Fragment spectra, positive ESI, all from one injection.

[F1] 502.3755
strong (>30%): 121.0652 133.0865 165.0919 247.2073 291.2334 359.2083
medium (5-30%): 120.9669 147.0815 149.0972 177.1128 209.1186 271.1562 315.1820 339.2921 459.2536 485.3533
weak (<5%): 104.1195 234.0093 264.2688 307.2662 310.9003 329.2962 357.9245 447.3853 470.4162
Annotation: [M+NH4]+ of C27H48O7; a weak lead is CCCCCCCCCc1ccc(OCCOCCOCCOCCOCCOCCO)cc1 or something close to it. Estimated probability 0.51. Eluted at 466 s.
Candidates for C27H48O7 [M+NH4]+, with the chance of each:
- CCCCCCCCCc1ccc(OCCOCCOCCOCCOCCOCCO)cc1 (0.37)
- CCCCCCC(C)(C)c1ccc(OCCOCCOCCOCCOCCOCCO)cc1 (0.29)
- CCC(C)CCC(CC)c1ccc(OCCOCCOCCOCCOCCOCCO)cc1 (0.04)
- not listed (0.30)

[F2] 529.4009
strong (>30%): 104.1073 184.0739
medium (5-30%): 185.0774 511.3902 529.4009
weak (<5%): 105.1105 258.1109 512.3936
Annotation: By mass alone: 104.1073 C5H14NO+. Often a marker: 104.1073 (choline); isomers are possible. Candidate ion formulas, none certain: C32H53N2O4+ (score 0.73, explains 68%). If right, neutral C32H52N2O4, [M+H]+. Eluted at 477 s.

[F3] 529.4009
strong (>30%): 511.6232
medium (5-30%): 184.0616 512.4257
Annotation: Tentative composition C32H53N2O4+. A better scan would help confirm this. Some main peaks are unassigned, so the spectrum may be mixed. Eluted at 477 s.

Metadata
Species: Homo sapiens
Instrument: LTQ Orbitrap Velos
Material: cells
Strain: HEK293T
Treatment: viral protein NSP12 plasmid
Time: 48 h
Title: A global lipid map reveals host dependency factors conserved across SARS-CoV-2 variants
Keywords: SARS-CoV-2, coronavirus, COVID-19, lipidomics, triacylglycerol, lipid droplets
